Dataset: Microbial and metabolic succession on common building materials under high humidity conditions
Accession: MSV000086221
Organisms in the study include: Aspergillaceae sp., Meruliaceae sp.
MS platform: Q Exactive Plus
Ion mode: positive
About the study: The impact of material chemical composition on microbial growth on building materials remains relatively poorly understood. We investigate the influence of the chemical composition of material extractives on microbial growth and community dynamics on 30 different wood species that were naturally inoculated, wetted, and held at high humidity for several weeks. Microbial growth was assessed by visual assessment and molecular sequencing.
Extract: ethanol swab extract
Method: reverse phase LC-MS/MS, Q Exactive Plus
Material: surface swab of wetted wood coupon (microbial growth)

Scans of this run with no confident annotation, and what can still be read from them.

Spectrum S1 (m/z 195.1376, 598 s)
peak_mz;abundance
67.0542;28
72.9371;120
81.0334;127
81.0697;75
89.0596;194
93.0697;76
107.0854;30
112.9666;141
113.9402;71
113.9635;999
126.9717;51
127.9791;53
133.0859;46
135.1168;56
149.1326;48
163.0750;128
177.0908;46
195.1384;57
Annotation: Likely formula C12H18O2 ([M+H]+, ion C12H19O2+). Much of the strong signal is not assigned to this ion.

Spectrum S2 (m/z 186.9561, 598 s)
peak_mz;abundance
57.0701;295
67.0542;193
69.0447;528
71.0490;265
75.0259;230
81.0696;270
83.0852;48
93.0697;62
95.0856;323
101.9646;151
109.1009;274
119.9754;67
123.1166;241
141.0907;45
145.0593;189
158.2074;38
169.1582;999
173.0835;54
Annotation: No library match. Formula: undetermined.

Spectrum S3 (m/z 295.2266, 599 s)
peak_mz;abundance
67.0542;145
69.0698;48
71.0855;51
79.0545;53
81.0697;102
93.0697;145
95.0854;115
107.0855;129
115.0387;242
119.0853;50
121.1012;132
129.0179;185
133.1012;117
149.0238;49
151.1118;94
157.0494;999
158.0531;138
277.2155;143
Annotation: Composition C18H31O3+; not identified further. Much of the strong signal is not assigned to this ion.

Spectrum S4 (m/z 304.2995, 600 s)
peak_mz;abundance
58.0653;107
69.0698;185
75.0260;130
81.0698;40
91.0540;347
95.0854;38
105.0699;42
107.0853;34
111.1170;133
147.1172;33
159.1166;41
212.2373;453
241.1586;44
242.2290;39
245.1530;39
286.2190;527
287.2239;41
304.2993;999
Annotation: Composition C21H38N+; not identified further. Confidence 1.00.
Fragment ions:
58.0653: C3H8N+
69.0698: C5H9+
81.0698: C6H9+
91.0540: C7H7+
95.0854: C7H11+
105.0699: C8H9+ (C13H29N lost)
107.0853: C8H11+ (C13H27N lost)
111.1170: C8H15+ (C13H23N lost)
147.1172: C11H15+ (C10H23N lost)
159.1166: C12H15+ (C9H23N lost)
212.2373: C14H30N+ (C7H8 lost)
304.2993: C21H38N+ (precursor)

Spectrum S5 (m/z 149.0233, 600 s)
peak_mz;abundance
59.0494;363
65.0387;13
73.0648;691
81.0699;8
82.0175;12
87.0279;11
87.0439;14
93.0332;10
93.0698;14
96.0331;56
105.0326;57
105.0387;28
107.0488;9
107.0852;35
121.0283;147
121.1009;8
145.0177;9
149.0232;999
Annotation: Composition C8H5O3+; not identified further. Possibly formed in the source.

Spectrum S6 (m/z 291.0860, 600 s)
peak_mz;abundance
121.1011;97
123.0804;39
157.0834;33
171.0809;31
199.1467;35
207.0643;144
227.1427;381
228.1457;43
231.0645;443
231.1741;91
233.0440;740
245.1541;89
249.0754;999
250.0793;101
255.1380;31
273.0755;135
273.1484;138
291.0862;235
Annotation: Tentatively Fonsecin, COc1cc(O)cc2cc3c(c(O)c12)C(=O)CC(C)(O)O3 or a related isomer (C15H14O6, [M+H]+). Class: Naphthopyrans. Confidence 0.59.
Structure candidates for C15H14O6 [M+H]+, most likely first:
Fonsecin, COc1cc(O)cc2cc3c(c(O)c12)C(=O)CC(C)(O)O3 (30%)
COc1cc(O)c2c(O)c3c(cc2c1)OC(C)(O)CC3=O (in silico) (12%)
something else (58%)
Fragment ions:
207.0643: C11H11O4+ (C4H4O2 lost)
231.0645: C13H11O4+ (C2H4O2 lost)
233.0440: C12H9O5+ (C3H6O lost)
249.0754: C13H13O5+ (C2H2O lost)
273.0755: C15H13O5+ (H2O lost)
291.0862: C15H15O6+ (precursor)

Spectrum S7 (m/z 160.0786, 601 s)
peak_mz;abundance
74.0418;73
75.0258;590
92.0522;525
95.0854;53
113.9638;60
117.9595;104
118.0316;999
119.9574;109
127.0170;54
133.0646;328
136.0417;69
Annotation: Best ion formula, uncertain: C7H14NOS+. Confidence 0.57.
Fragment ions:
75.0258: C3H7S+ (C4H7NO lost)
92.0522: C3H10NS+ (C4H4O lost)
95.0854: C7H11+ (H3NOS lost)
118.0316: C4H8NOS+ (C3H6 lost)

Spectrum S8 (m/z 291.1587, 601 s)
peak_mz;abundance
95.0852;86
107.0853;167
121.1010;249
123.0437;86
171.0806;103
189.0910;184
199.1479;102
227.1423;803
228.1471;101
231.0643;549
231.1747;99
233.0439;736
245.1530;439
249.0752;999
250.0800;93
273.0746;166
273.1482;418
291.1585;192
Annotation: Composition C17H23O4+; not identified further.

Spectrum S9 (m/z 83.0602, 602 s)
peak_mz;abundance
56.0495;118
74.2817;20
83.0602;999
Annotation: Likely formula C4H6N2 ([M+H]+, ion C4H7N2+). A better scan would help confirm this. Confidence 0.90.
Structure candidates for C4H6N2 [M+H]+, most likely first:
Fomepizole, Cc1cn[nH]c1 (34%)
4-methylimidazole, Cc1cnc[nH]1 (6%)
something else (60%)
Fragment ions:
56.0495: C3H6N+ (HCN lost)
83.0602: C4H7N2+ (precursor)

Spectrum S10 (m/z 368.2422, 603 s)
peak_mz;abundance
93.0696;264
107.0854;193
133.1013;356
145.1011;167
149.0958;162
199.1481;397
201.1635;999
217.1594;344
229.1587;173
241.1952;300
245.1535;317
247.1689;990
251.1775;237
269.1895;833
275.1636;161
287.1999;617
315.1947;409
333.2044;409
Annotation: Best ion formula, uncertain: C20H34NO5+. This ion alone may not settle the call. Confidence 0.87.
Fragment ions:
93.0696: C7H9+
107.0854: C8H11+
133.1013: C10H13+
145.1011: C11H13+
149.0958: C10H13O+
199.1481: C15H19+ (C5H15NO5 lost)
201.1635: C15H21+ (C5H13NO5 lost)
217.1594: C15H21O+ (C5H13NO4 lost)
241.1952: C18H25+ (C2H9NO5 lost)
247.1689: C16H23O2+ (C4H11NO3 lost)
269.1895: C19H25O+ (CH9NO4 lost)
275.1636: C17H23O3+ (C3H11NO2 lost)
287.1999: C19H27O2+ (CH7NO3 lost)
315.1947: C20H27O3+ (2 H2O + NH3 lost)
333.2044: C20H29O4+ (H2O + NH3 lost)

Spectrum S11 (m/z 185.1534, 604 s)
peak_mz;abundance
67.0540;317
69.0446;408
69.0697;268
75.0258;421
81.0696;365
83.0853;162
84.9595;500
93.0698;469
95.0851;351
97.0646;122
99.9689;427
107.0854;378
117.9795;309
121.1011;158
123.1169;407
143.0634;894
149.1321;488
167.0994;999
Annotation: Likely formula C11H20O2 ([M+H]+, ion C11H21O2+).

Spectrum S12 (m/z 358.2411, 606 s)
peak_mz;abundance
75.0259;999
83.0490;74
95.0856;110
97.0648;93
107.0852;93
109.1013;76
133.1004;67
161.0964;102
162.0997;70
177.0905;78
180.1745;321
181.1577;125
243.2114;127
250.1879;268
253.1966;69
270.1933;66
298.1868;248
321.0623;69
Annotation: Best ion formula, uncertain: C19H36NO3S+. Confidence 0.61.
Fragment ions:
75.0259: C3H7S+
83.0490: C5H7O+
95.0856: C7H11+
97.0648: C6H9O+
107.0852: C8H11+
109.1013: C8H13+
133.1004: C10H13+
161.0964: C11H13O+ (C8H23NO2S lost)
177.0905: C11H13O2+ (C8H23NOS lost)
180.1745: C12H22N+ (C7H14O3S lost)
181.1577: C12H21O+ (C7H15NO2S lost)
243.2114: C18H27+ (CH9NO3S lost)

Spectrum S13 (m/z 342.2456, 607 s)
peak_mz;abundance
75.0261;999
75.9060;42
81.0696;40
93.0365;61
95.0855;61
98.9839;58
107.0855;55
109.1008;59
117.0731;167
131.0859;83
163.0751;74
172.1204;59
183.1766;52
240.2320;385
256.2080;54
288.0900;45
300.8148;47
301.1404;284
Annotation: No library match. Formula candidates: C19H36NO2S+, score 0.83. Top candidate: [M+H]+ of C19H35NO2S. If C19H36NO2S+: fragment formulas: 256.2080 C15H30NS+, 240.2320 C15H30NO+, 163.0751 C10H11O2+, 131.0859 C10H11+, 117.0731 C6H13S+, 109.1008 C8H13+, 107.0855 C8H11+, 95.0855 C7H11+, 93.0365 C3H9OS+, 81.0696 C6H9+, 75.0261 C3H7S+.

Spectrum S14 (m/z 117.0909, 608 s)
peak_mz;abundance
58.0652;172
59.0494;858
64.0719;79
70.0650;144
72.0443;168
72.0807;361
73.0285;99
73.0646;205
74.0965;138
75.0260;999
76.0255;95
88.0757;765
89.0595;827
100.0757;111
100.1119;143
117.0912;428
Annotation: The ion at 59.0494 would be the monomer if this is a proton-bound dimer. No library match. Formula: undetermined. Losses from the precursor: C2H4 to 89.0595. Low-mass fragments fit 89.0595 C4H9O2+, 88.0757 C4H10NO+, 73.0285 C3H5O2+, 72.0807 C4H10N+, 72.0443 C3H6NO+, 70.0650 C4H8N+, 59.0494 C3H7O+, 58.0652 C3H8N+. Possible markers: 89.0595 (polyethylene glycol unit).

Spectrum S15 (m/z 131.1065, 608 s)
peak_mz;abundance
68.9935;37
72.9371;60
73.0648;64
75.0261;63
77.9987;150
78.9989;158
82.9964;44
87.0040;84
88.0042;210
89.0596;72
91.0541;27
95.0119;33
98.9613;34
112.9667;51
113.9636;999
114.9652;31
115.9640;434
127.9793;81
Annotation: Composition C7H15O2+; not identified further. This ion alone may not settle the call. Much of the strong signal is not assigned to this ion.
